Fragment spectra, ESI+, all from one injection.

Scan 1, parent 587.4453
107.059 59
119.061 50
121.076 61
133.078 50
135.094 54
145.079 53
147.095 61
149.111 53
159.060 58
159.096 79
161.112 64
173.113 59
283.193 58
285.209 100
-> Unassigned. RT = 5.6 min

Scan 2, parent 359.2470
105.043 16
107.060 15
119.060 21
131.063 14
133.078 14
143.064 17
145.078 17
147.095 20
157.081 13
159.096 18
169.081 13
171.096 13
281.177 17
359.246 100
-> Low-mass fragments fit 119.060 C7H7N2+, 107.060 C6H7N2+. RT = 5.7 min

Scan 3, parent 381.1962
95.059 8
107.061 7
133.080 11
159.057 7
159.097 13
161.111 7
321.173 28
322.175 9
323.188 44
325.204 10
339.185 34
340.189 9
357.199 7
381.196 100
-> Losses from the precursor: C2H2O to 339.185. Low-mass fragments fit 107.061 C6H7N2+. RT = 5.7 min

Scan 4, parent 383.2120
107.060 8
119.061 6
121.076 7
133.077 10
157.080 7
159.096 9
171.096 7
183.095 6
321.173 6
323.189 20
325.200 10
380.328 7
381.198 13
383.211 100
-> Low-mass fragments fit 119.061 C7H7N2+, 107.060 C6H7N2+. RT = 5.8 min

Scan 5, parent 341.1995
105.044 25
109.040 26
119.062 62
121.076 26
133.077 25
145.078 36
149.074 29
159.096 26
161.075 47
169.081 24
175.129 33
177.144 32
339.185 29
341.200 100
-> Low-mass fragments fit 105.044 C6H5N2+. RT = 5.9 min

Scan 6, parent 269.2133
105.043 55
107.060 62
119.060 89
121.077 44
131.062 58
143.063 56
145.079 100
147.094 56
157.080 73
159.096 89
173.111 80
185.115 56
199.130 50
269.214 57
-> No confident match or formula. RT = 6.0 min

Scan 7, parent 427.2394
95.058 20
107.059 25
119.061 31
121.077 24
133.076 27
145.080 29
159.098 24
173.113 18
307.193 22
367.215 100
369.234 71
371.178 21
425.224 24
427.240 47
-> Low-mass fragments fit 119.061 C7H7N2+. RT = 6.0 min

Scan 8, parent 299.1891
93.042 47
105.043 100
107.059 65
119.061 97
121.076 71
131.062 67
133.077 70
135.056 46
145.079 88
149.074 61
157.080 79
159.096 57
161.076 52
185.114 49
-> No annotation. RT = 6.0 min

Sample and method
Organism: Sarcophyton glaucum
MS platform: maXis
Method: C18 reverse phase, ESI positive, maXis
Material: soft coral, dried
Setting: marine, 5-30 m depth
Extract: dichloromethane-methanol (1:1)
Title: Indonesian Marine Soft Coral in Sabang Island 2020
